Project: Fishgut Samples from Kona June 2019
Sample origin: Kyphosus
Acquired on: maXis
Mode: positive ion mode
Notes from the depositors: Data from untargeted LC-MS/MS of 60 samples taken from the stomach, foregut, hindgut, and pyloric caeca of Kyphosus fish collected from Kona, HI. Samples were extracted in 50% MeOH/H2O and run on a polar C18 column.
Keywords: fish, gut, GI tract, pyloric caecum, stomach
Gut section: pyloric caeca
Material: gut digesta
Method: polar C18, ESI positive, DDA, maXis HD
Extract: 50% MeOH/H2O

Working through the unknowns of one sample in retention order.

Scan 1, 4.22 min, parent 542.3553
> 20 %: m/z 86.0973 [C5H12N+] / 215.1397 [C10H19N2O3+]
5–20 %: m/z 120.0815 / 129.1029 / 136.0766 [C8H10NO+] / 157.1333 / 173.1288 [C8H17N2O2+] / 187.1453 [C9H19N2O2+] / 197.1290 [C10H17N2O2+] / 199.1808 [C11H23N2O+] / 201.1234 / 211.1447 [C11H19N2O2+] / 216.1436 / 217.1398 / 227.1770 [C12H23N2O2+] / 229.1188 [C10H17N2O4+] / 229.1565 [C11H21N2O3+] / 233.1650 / 302.1535 / 310.2134 [C16H28N3O3+] / 328.2204 [C11H30N5O6+] / 342.1985 [C11H28N5O7+]
C26H48N5O7+; most likely C26H47N5O7 as [M+H]+. No structure assigned.

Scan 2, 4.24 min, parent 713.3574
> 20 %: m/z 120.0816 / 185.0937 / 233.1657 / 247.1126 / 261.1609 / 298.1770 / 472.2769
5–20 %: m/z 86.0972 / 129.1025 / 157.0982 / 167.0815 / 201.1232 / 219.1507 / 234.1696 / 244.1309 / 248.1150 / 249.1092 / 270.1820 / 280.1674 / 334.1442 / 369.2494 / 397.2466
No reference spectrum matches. No formula scored well. Small ions: 86.0972 C5H12N+.

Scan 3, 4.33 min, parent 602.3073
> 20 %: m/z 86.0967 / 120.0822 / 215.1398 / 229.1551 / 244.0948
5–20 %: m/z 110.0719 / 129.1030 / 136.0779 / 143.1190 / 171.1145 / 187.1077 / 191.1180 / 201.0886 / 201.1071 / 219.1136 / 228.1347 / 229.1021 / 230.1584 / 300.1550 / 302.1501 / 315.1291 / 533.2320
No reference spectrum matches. No formula scored well. Small ions: 86.0967 C5H12N+.

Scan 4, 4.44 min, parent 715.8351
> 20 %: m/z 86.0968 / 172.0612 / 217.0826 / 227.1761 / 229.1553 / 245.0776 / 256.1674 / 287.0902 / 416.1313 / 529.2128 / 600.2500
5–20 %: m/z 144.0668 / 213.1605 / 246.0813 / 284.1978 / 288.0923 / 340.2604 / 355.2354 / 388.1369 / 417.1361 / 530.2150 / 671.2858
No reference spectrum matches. No formula scored well. Small ions: 144.0668 C6H10NO3+, 86.0968 C5H12N+.

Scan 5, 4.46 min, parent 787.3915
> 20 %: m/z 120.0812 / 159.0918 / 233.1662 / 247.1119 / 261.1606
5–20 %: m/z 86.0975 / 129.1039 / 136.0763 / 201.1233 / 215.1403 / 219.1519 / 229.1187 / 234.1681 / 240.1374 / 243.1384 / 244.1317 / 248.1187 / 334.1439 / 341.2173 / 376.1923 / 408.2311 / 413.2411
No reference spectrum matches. No formula scored well. Small ions: 86.0975 C5H12N+.

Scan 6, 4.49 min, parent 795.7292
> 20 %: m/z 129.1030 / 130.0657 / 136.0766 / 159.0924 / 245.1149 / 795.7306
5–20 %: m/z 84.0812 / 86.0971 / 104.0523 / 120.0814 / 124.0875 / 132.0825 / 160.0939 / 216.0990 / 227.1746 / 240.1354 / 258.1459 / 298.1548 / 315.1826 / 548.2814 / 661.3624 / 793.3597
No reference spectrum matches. No formula scored well. Small ions: 159.0924 C10H11N2+, 132.0825 C9H10N+, 130.0657 C9H8N+, 86.0971 C5H12N+, 84.0812 C5H10N+.

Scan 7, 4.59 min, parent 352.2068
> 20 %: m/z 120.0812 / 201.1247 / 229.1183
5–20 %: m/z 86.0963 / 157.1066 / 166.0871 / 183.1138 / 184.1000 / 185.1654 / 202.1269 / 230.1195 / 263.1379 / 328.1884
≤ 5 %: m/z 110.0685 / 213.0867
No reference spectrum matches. No formula scored well. Small ions: 86.0963 C5H12N+.

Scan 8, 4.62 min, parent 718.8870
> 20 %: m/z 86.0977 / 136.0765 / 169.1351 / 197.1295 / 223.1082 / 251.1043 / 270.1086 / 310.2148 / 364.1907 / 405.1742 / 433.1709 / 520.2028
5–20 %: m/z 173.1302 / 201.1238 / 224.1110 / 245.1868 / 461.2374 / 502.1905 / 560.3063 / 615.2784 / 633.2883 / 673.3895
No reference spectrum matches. No formula scored well. Small ions: 169.1351 C9H17N2O+, 86.0977 C5H12N+.

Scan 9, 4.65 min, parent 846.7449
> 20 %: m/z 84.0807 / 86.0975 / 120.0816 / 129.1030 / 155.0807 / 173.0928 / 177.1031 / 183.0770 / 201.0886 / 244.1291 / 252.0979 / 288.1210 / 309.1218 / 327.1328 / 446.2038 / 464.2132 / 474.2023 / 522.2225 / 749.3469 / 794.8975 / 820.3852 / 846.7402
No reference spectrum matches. No formula scored well. Small ions: 173.0928 C7H13N2O3+, 86.0975 C5H12N+, 84.0807 C5H10N+.

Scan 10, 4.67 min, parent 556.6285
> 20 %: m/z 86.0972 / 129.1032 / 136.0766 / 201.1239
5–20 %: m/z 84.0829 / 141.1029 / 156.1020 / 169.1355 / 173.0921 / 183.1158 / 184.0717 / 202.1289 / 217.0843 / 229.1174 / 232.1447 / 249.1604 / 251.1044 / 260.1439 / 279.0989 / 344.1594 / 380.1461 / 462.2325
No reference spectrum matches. No formula scored well. Small ions: 169.1355 C9H17N2O+, 86.0972 C5H12N+.

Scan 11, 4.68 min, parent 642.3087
> 20 %: m/z 145.0634 [C8H7N3+•] / 162.0226 [C5H8NO3S+] / 179.0498 / 215.1430 [C13H17N3+•] / 233.0582 [C11H9N2O4+] / 299.2024 [C20H27O2+] / 308.0895 [C13H14N3O6+]
5–20 %: m/z 86.0970 [C5H12N+] / 120.0821 / 129.1015 / 136.0751 / 161.1356 / 183.1186 [C14H15+] / 189.0360 [C2H9N2O8+] / 201.1268 [C12H15N3+•] / 281.1895 / 300.2017 [C16H30NO2S+] / 317.2140 [C20H29O3+] / 333.0616 / 477.2451 / 549.2632 / 624.2961 [C30H46N3O9S+ (loss of H2O)]
Tentatively prostaglandin A2-S-(R)-glutathione, CCCCCC(O)C=CC1C(SCC(NC(=O)CCC(N)C(=O)O)C(=O)NCC(=O)O)CC(=O)C1CC=CCCCC(=O)O or a related isomer (C30H47N3O10S, [M+H]+). Likely class: Carboxylic acids and derivatives.
Ranked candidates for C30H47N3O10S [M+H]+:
prostaglandin J2-S-(S)-glutathione, CCCCCC(O)C=CC1C(=O)CC(SCC(NC(=O)CCC(N)C(=O)O)C(=O)NCC(=O)O)C1CC=CCCCC(=O)O 0.28
prostaglandin A2-S-(R)-glutathione, CCCCCC(O)C=CC1C(SCC(NC(=O)CCC(N)C(=O)O)C(=O)NCC(=O)O)CC(=O)C1CC=CCCCC(=O)O 0.18
not listed 0.54

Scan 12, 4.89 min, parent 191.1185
> 20 %: m/z 163.0875 [C9H11N2O+ (loss of C2H4)] / 191.1185 [precursor]
5–20 %: m/z 135.0912 / 164.0914
≤ 5 %: m/z 118.0667 [C8H8N+ (loss of C3H7NO)]
C11H15N2O+; most likely C11H14N2O as [M+H]+. No structure assigned.

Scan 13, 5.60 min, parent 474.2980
> 20 %: m/z 104.1080 [C5H14NO+] / 125.0003 [C2H6O4P+] / 184.0742 [C5H15NO4P+] / 474.2959 [precursor]
5–20 %: m/z 86.0976 [C5H12N+]
≤ 5 %: m/z 185.0789
Best ion formula, uncertain: C24H45NO6P+.

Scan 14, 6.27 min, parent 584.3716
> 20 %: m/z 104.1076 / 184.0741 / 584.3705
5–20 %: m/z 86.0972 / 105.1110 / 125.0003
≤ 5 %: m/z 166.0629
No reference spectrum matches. No formula scored well. Small ions: 104.1076 C5H14NO+, 86.0972 C5H12N+.

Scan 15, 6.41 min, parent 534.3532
> 20 %: m/z 104.1080 [C5H14NO+] / 475.2803 [C22H45NaO7P+ (loss of C3H9N)] / 476.2838
5–20 %: m/z 86.0979 [C5H12N+] / 184.0722 / 431.2526 / 472.2534 / 534.3510 [precursor]
≤ 5 %: m/z 477.2846
Tentatively 1-O-(2-methoxyhexadecyl)-glycerol-3-phosphocholine, CCCCCCCCCCCCCCC(COCC(O)COP(=O)([O-])OCC[N+](C)(C)C)OC or a related isomer (C25H54NO7P, [M+Na]+).
Ranked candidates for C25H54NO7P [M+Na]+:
1-O-(2-methoxyhexadecyl)-glycerol-3-phosphocholine, CCCCCCCCCCCCCCC(COCC(O)COP(=O)([O-])OCC[N+](C)(C)C)OC 0.54
CCCCCCCCCCCCCCCC(C)(O)OCC(O)COP(=O)([O-])OCC[N+](C)(C)C 0.05
CCCCCCCCCCCCCCCCOCC(COP(=O)([O-])OCC[N+](C)(C)C)OCO (in silico) 0.03
not listed 0.38

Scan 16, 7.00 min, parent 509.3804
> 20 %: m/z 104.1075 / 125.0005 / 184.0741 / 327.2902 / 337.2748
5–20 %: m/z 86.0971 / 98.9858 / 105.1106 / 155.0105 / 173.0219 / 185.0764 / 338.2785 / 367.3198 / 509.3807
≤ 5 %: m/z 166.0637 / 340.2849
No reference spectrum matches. No formula scored well. Small ions: 104.1075 C5H14NO+, 86.0971 C5H12N+.

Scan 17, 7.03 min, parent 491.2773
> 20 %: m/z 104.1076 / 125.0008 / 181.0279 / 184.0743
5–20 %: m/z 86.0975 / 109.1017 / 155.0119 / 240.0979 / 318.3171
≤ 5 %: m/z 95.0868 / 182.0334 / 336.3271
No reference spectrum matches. No formula scored well. Small ions: 109.1017 C8H13+, 104.1076 C5H14NO+, 86.0975 C5H12N+.

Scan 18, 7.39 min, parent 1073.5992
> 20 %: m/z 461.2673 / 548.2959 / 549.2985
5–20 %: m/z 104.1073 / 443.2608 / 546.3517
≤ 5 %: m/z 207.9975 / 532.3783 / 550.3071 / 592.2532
Best ion formula, uncertain: C48H96N2NaO18P2+. Much of the strong signal is not assigned to this ion.

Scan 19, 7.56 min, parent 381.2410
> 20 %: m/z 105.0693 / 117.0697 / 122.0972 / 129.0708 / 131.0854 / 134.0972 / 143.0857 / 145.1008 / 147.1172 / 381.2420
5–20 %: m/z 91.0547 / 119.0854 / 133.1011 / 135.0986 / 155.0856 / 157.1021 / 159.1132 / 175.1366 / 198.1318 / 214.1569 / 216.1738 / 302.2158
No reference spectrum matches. Tentative formulas, best first: C17H37N2O5S+ (score 0.10, explains 88%). Small ions: 157.1021 C12H13+, 147.1172 C11H15+, 143.0857 C11H11+, 134.0972 C9H12N+, 129.0708 C10H9+, 122.0972 C8H12N+, 91.0547 C7H7+.
